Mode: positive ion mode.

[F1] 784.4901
minor (below 20%): 131.0704 [C6H11O3+] 177.1120 [C8H17O4+ from *CCOCCOCCOCCO]. major (above 20% of base peak): 87.0441 [C4H7O2+] 89.0598 [C4H9O2+ from *CCOCCO] 133.0861 [C6H13O3+ from *CCOCCOCCO].
-> [M+NH4]+ of C34H70O18, probably HO-PEG17-OH, OCCOCCOCCOCCOCCOCCOCCOCCOCCOCCOCCOCCOCCOCCOCCOCCOCCO. Class: Organooxygen compounds. Confidence 0.87. RT = 309 s.
Structure candidates for C34H70O18 [M+NH4]+, most likely first: HO-PEG17-OH, OCCOCCOCCOCCOCCOCCOCCOCCOCCOCCOCCOCCOCCOCCOCCOCCOCCO (0.87); other (0.13)

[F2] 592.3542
minor (below 20%): 131.0702 [C6H11O3+] 161.0809 177.1124 [C8H17O4+ from *CCOCCOCCOCCO]. major (above 20% of base peak): 87.0442 [C4H7O2+] 89.0598 [C4H9O2+ from *CCOCCO] 117.0547 [C5H9O3+] 133.0860 [C6H13O3+ from *CCOCCOCCO].
-> [M+NH4]+ of C25H50O14, probably COC(=O)COCCOCCOCCOCCOCCOCCOCCOCCOCCOCCOCCO. Class: Carboxylic acids and derivatives. Confidence 0.72. RT = 310 s.
Structure candidates for C25H50O14 [M+NH4]+, most likely first: COC(=O)COCCOCCOCCOCCOCCOCCOCCOCCOCCOCCOCCO (0.72); other (0.28)

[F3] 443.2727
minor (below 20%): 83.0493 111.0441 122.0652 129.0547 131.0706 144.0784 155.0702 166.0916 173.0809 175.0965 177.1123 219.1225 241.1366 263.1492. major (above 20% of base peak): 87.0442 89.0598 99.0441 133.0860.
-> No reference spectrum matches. No formula scored well. Small ions: 155.0702 C8H11O3+, 133.0860 C6H13O3+, 111.0441 C6H7O2+, 99.0441 C5H7O2+, 89.0598 C4H9O2+, 87.0442 C4H7O2+, 83.0493 C5H7O+. RT = 311 s

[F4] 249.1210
minor (below 20%): 101.0598 [C5H9O2+] 107.0857 [C8H11+] 189.0899 192.9108 207.0997 225.9302 231.1028 231.1379 232.0951 [C11H15NNaO3+ (loss of NH3)]. major (above 20% of base peak): 206.1153 [C10H17NNaO2+ (loss of HNCO)] 249.1221 [C11H18N2NaO3+ (precursor)].
-> Ion formula probably C11H18N2NaO3+. Confidence 0.67. RT = 313 s

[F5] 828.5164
minor (below 20%): 131.0706 [C6H11O3+] 175.0970 177.1125 [C8H17O4+ from *CCOCCOCCOCCO]. major (above 20% of base peak): 87.0441 [C4H7O2+] 89.0598 [C4H9O2+ from *CCOCCO] 133.0861 [C6H13O3+ from *CCOCCOCCO].
-> [M+NH4]+ of C36H74O19, probably OCCOCCOCCOCCOCCOCCOCCOCCOCCOCCOCCOCCOCCOCCOCCOCCOCCOCCO. Class: Organooxygen compounds. Confidence 0.70. RT = 315 s.
Structure candidates for C36H74O19 [M+NH4]+, most likely first: OCCOCCOCCOCCOCCOCCOCCOCCOCCOCCOCCOCCOCCOCCOCCOCCOCCOCCO (0.70); other (0.30)

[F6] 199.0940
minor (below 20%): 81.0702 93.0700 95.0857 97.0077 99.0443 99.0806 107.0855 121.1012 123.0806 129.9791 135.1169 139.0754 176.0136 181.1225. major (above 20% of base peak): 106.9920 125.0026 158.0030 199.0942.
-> Ion formula probably C8H16NaO4+. A better scan would help confirm this. Much of the strong signal is not assigned to this ion. RT = 324 s

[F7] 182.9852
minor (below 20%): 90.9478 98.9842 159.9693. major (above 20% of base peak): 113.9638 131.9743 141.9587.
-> Reads as inorganic or metal-containing ion. Confidence 0.80. RT = 326 s

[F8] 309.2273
minor (below 20%): 99.0806 [C6H11O+] 115.0753 [C6H11O2+] 175.1331 [C9H19O3+] 193.1429 [C9H21O4+] 233.1737 309.2273 [C15H33O6+ (precursor)]. major (above 20% of base peak): 117.0911 [C6H13O2+].
-> [M+H]+ of C15H32O6; a weak lead is PPG (5), CC(O)COC(C)COC(C)COC(C)COC(C)CO or something close to it. Class: Organooxygen compounds. Confidence 0.51. RT = 329 s.
Structure candidates for C15H32O6 [M+H]+, most likely first: PPG (5), CC(O)COC(C)COC(C)COC(C)COC(C)CO (0.20); OCCCOCCCOCCCOCCCOCCCO (0.10); CC(O)COCC(C)OC(C)COCC(C)OC(C)CO (0.08); CC(O)COC(C)COCC(C)OCC(C)OCC(C)O (0.05); CC(O)COCC(C)OCC(C)OCC(C)OCC(C)O (in silico) (0.03); other (0.54)

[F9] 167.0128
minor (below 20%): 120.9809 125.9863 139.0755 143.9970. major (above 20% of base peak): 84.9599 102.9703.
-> Reads as inorganic or metal-containing ion. Confidence 0.80. RT = 329 s

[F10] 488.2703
minor (below 20%): 87.0443 [C4H7O2+] 89.0598 [C4H9O2+] 103.0753 [C5H11O2+] 133.0857 [C6H13O3+] 161.0810 [C7H13O4+] 488.2733 [C20H42NO12+ (precursor)]. major (above 20% of base peak): 117.0546 [C5H9O3+].
-> Likely formula C20H38O12 ([M+NH4]+, ion C20H42NO12+). Class: Carboxylic acids and derivatives. Confidence 0.98. RT = 332 s.
Structure candidates for C20H38O12 [M+NH4]+, most likely first: O=C(O)CCOCCOCCOCCOCCOCCOCCOCCOCCC(=O)O (0.30); COC(=O)COCCOCCOCCOCCOCCOCCOCCOCC(=O)OC (0.30); other (0.40)

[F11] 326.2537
minor (below 20%): 99.0805 [C6H11O+] 115.0754 [C6H11O2+] 193.1434 [C9H21O4+] 233.1747 [C12H25O4+ (loss of C3H11NO2)] 251.1856. major (above 20% of base peak): 117.0911 [C6H13O2+] 175.1329 [C9H19O3+] 309.2274 [C15H33O6+ (loss of NH3)].
-> [M+NH4]+ of C15H32O6; a weak lead is PPG (5), CC(O)COC(C)COC(C)COC(C)COC(C)CO or something close to it. Class: Organooxygen compounds. Confidence 0.57. RT = 336 s.
Structure candidates for C15H32O6 [M+NH4]+, most likely first: PPG (5), CC(O)COC(C)COC(C)COC(C)COC(C)CO (0.33); OCCCOCCCOCCCOCCCOCCCO (0.22); CC(O)COCC(C)OCC(C)OCC(C)OCC(C)O (in silico) (0.06); CC(O)COC(C)COCC(C)OCC(C)OCC(C)O (0.04); CC(O)COCC(C)OC(C)COCC(C)OC(C)CO (0.03); other (0.32)

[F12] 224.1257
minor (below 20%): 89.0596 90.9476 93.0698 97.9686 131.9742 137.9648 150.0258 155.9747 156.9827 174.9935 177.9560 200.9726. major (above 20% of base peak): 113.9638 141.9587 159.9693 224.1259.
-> Composition C10H19NNaO3+; not identified further. Another ion of the same compound would help confirm this. Much of the strong signal is not assigned to this ion. RT = 337 s

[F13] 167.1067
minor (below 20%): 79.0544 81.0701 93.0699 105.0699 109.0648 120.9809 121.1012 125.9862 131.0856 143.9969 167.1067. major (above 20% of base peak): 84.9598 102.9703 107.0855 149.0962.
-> Composition C10H15O2+; not identified further. Much of the strong signal is not assigned to this ion. RT = 338 s

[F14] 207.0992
minor (below 20%): 105.0698 [C8H9+] 107.0857 [C8H11+] 119.0855 [C9H11+ (loss of CH5NaO3)] 121.1009 [C9H13+ (loss of CH3NaO3)] 124.0869 133.1013 [C10H13+ (loss of H3NaO3)] 147.0804 [C10H11O+ (loss of H5NaO2)] 147.1170 148.0871 149.0962 [C10H13O+ (loss of H3NaO2)] 161.0962 161.1326 165.0913 [C10H13O2+ (loss of H3NaO)] 165.1275 189.0915 189.1271. major (above 20% of base peak): 165.1136 207.0996 [C10H16NaO3+ (precursor)].
-> Likely formula C10H16O3 ([M+Na]+, ion C10H16NaO3+). Confidence 0.83. RT = 343 s

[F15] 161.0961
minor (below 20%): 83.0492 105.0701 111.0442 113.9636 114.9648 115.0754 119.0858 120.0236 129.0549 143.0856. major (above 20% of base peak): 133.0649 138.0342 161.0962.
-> Composition C11H13O+; not identified further. RT = 344 s

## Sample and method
Source given for the study: environmental samples
Mass spectrometer: Q Exactive
Study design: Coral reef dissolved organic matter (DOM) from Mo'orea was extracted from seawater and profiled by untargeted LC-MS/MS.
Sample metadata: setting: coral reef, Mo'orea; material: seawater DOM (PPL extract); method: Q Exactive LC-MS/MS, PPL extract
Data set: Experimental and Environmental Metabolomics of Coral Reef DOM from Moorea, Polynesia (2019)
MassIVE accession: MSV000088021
